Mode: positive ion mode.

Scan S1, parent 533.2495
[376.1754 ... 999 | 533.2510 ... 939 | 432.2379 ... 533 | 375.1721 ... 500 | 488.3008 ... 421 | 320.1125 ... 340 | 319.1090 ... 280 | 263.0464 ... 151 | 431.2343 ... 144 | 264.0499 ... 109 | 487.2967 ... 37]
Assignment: Ion formula probably C30H38NaO7+. This ion alone may not settle the call. Some main peaks are unassigned, so the spectrum may be mixed. RT 356 s.

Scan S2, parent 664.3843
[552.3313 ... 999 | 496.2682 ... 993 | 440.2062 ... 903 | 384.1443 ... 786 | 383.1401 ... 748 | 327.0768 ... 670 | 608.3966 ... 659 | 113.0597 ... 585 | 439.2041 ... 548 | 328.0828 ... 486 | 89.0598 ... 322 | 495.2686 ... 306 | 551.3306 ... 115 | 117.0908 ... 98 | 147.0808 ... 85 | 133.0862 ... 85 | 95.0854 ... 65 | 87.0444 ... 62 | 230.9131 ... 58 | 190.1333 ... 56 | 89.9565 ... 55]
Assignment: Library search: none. No confident formula. Low-mass fragments fit 133.0862 C6H13O3+, 113.0597 C6H9O2+, 95.0854 C7H11+, 89.0598 C4H9O2+, 87.0444 C4H7O2+. RT 396 s.

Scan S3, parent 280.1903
[280.1914 ... 999 precursor | 168.0656 ... 774 C8H10NO3+ | 153.0422 ... 287 C7H7NO3+• | 224.1072 ... 124 | 81.0700 ... 71 C6H9+ | 95.0856 ... 56 C7H11+ | 123.1168 ... 47 C9H15+ | 109.1013 ... 36 C8H13+ | 162.0552 ... 35 | 124.1204 ... 34 | 105.0336 ... 32 C7H5O+ | 220.0609 ... 29]
Assignment: Ion C16H26NO3+, likely [M+H]+ of C16H25NO3; structure open. Confidence 0.80. RT 324 s.
Possible structures for C16H25NO3 [M+H]+ (probability): octyl 3-amino-4-methoxybenzoate, CCCCCCCCOC(=O)c1ccc(OC)c(N)c1 (12%) | octan-2-yl 3-amino-4-methoxybenzoate, CCCCCCC(C)OC(=O)c1ccc(OC)c(N)c1 (7%) | 2-ethylhexyl 3-amino-4-methoxybenzoate, CCCCC(CC)COC(=O)c1ccc(OC)c(N)c1 (4%) | something else (77%)

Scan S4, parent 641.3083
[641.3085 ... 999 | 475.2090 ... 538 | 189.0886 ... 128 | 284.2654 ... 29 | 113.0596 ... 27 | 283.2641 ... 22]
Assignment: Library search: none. Formula candidates: C37H46NaO8+ (89% of fragment height). RT 393 s.

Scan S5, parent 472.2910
[113.0597 ... 999 C6H9O2+ | 185.1172 ... 655 C10H17O3+ | 253.1434 ... 535 C14H21O4+ | 369.2277 ... 323 C20H33O6+ | 99.0805 ... 253 C6H11O+ | 81.0700 ... 172 C6H9+ | 437.2547 ... 156 C24H37O7+ loss of H2O + NH3 | 169.1225 ... 122 C10H17O2+ | 114.0633 ... 88 | 135.0802 ... 65 C9H11O+ | 231.1385 ... 51 C15H19O2+ | 115.0751 ... 50 C6H11O2+ | 83.0856 ... 45 C6H11+ | 123.1168 ... 44 C9H15+ | 115.0390 ... 44 C5H7O3+ | 87.0442 ... 43 C4H7O2+ | 247.1326 ... 35]
Assignment: Ion formula probably C24H42NO8+. Confidence 0.60. RT 334 s.
Possible structures for C24H38O8 [M+NH4]+ (probability): Botcinin b, CCCCCCC(O)C=CC(=O)OC1C(C)OC2(C)C(OC(C)=O)C(C)C(=O)OC2C1C (15%) | something else (85%)

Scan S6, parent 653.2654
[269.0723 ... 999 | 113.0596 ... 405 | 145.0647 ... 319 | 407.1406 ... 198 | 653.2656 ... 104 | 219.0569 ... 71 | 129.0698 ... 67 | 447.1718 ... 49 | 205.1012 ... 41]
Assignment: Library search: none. Formula candidates: C39H42O7P+ (100% of fragment height). Low-mass fragments fit 129.0698 C10H9+. RT 347 s.

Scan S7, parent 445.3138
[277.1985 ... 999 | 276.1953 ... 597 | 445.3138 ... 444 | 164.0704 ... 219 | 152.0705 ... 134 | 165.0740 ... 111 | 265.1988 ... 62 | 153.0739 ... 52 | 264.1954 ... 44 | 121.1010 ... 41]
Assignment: Composition C27H42NO4+; not identified further. What was isolated is the M+1 isotope of that ion. RT 406 s.

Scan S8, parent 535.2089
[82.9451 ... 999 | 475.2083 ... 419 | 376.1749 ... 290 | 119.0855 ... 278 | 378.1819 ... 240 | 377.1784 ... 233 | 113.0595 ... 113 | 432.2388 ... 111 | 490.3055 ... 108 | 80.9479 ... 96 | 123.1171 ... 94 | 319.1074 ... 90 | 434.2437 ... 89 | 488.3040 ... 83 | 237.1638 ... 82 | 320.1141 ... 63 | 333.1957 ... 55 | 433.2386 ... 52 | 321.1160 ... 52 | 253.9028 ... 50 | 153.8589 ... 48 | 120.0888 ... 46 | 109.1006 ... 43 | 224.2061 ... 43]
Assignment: Ion formula probably C29H36KO7+. This ion alone may not settle the call. RT 363 s.

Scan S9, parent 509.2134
[509.2154 ... 999 precursor | 451.2090 ... 368 | 80.9479 ... 130 | 113.0594 ... 52 C6H9O2+ | 228.2399 ... 30 | 151.9245 ... 30 | 84.0722 ... 27 | 194.2396 ... 26]
Assignment: Ion formula probably C27H34NaO8+. Confidence 0.73. RT 295 s.

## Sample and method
Species: Homo sapiens
Mass spectrometer: Q Exactive
Sample metadata: clinical group: no disease reported; material: tooth powder; method: C18 reverse phase, ESI positive, Q Exactive; extract: methanol-water (1:1)
Study: phase2 1000 teeth
Keywords: Teeth, Stains
